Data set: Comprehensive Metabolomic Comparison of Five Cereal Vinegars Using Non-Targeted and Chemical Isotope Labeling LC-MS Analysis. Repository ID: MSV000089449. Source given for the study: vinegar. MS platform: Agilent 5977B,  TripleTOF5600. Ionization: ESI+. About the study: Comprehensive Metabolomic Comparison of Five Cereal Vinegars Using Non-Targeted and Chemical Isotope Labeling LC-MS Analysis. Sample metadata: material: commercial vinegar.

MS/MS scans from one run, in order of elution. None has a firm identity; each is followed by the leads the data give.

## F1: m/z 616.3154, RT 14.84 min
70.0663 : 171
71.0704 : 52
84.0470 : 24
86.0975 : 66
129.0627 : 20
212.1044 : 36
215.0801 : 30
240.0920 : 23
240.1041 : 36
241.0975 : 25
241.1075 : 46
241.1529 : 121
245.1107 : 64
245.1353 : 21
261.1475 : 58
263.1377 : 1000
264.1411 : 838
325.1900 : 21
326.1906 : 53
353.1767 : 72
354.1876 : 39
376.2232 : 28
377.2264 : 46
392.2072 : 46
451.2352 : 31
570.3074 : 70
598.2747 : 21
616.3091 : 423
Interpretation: Ion C30H43N6O8+, likely [M+H]+ of C30H42N6O8; structure open. The selected precursor is its M+1 isotope peak.

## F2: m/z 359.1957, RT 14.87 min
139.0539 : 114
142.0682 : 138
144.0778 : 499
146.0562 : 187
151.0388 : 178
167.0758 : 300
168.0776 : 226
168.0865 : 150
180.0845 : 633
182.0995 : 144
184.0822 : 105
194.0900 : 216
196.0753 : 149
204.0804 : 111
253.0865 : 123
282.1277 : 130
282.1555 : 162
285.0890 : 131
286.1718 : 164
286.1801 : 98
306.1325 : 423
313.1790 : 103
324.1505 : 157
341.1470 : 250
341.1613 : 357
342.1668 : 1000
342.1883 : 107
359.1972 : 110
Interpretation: Best ion formula, uncertain: C20H27N2O4+.

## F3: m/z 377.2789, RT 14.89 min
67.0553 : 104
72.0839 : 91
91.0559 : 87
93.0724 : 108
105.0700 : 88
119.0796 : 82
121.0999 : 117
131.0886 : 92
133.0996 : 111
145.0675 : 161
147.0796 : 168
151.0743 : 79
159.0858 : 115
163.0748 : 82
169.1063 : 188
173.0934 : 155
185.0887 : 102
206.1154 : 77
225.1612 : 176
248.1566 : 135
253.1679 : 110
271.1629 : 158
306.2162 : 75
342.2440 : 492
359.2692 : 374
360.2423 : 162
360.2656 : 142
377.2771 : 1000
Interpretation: Precursor loses H2O to 359.2692, H2O + NH3 to 342.2440. Small ions: 105.0700 C8H9+, 67.0553 C5H7+. Formula: undetermined. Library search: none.

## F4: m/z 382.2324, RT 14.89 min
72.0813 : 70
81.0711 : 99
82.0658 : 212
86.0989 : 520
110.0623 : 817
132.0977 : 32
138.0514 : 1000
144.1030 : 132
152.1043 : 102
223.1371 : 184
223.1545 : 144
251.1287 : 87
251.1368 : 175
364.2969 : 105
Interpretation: Best ion formula, uncertain: C22H33NNaO3+. Another ion of the same compound would help confirm this.

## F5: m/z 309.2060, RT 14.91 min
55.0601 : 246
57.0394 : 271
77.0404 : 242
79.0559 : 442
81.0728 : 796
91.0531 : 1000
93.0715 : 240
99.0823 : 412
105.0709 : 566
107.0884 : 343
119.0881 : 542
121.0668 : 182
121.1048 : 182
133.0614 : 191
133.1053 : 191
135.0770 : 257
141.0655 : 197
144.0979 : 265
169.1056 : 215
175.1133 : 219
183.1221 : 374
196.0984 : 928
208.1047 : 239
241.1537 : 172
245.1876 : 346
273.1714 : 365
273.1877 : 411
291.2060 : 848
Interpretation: Best ion formula, uncertain: C18H29O4+. A better scan would help confirm this.

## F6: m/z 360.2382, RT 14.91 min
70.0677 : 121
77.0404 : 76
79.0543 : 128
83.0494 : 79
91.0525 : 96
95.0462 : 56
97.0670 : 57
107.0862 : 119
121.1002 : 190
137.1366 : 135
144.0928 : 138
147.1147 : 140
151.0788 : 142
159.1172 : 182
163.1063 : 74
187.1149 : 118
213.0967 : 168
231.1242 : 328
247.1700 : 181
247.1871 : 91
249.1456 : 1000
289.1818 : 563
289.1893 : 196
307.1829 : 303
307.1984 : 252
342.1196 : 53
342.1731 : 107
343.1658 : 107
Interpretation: Small ions: 159.1172 C12H15+, 107.0862 C8H11+, 79.0543 C6H7+. Formula: undetermined. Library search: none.

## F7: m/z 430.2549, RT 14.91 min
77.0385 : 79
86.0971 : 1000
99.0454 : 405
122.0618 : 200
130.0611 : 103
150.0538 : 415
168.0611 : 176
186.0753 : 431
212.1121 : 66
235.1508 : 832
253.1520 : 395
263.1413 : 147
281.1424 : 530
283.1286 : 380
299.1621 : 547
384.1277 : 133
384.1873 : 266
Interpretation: Small ions: 86.0971 C5H12N+, 77.0385 C6H5+. Formula: undetermined. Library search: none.

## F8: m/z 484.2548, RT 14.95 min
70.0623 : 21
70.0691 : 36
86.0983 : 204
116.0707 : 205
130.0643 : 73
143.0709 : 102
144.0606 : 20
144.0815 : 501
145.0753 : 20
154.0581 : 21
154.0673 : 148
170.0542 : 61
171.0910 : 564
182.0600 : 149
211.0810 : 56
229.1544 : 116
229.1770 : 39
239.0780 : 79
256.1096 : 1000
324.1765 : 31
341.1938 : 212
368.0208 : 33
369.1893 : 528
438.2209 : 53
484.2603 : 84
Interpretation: Small ions: 144.0815 C10H10N+, 116.0707 C5H10NO2+. Formula: undetermined. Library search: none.

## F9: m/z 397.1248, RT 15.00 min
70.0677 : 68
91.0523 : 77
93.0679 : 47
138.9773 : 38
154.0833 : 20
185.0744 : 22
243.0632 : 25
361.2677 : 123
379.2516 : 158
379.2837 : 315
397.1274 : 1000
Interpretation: Best ion formula, uncertain: C20H22NaO7+. Another ion of the same compound would help confirm this.

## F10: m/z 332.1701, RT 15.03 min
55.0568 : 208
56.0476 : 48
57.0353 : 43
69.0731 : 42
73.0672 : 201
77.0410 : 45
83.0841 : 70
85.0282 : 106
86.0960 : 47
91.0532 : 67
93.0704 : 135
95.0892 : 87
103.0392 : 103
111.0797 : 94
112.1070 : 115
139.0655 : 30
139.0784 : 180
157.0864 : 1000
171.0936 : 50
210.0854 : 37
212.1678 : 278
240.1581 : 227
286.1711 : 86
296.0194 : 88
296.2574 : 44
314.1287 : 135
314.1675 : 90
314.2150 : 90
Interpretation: Best ion formula, uncertain: C15H26NO7+.
Fragment ions: 85.0282 C4H5O2+; 86.0960 C5H12N+; 93.0704 C7H9+; 103.0392 C4H7O3+; 111.0797 C7H11O+; 157.0864 C8H13O3+

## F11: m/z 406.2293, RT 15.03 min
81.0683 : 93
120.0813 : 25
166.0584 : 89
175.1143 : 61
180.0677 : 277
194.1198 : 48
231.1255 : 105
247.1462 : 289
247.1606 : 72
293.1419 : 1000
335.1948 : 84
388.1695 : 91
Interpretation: Best ion formula, uncertain: C19H33N3NaO5+. Another ion of the same compound would help confirm this.

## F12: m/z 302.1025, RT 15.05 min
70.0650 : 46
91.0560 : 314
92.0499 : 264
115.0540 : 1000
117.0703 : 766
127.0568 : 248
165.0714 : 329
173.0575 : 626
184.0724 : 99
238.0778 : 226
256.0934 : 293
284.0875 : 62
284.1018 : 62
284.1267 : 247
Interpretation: Best ion formula, uncertain: C16H16NO5+. A better scan would help confirm this.

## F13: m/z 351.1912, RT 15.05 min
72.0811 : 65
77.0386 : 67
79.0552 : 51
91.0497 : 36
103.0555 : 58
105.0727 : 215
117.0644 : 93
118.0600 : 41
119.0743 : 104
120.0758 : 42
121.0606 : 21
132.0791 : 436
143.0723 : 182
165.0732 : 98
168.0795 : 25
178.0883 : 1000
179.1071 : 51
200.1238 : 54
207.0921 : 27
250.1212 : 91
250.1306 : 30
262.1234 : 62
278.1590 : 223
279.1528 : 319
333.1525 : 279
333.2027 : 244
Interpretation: Best ion formula, uncertain: C18H27N2O5+.

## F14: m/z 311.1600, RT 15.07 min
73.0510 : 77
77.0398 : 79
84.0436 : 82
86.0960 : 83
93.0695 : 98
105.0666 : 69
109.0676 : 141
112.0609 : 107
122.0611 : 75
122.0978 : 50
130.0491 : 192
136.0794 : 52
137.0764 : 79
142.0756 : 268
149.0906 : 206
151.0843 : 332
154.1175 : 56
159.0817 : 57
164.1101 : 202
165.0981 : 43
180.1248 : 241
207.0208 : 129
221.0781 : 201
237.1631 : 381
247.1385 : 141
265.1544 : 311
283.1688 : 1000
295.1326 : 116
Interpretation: Best ion formula, uncertain: C18H24NaO3+. Another ion of the same compound would help confirm this.

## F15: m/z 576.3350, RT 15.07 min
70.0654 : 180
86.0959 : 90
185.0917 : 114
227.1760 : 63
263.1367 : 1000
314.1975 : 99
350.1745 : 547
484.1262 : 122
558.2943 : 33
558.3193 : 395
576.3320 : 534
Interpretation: Small ions: 86.0959 C5H12N+, 70.0654 C4H8N+. Formula: undetermined. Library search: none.
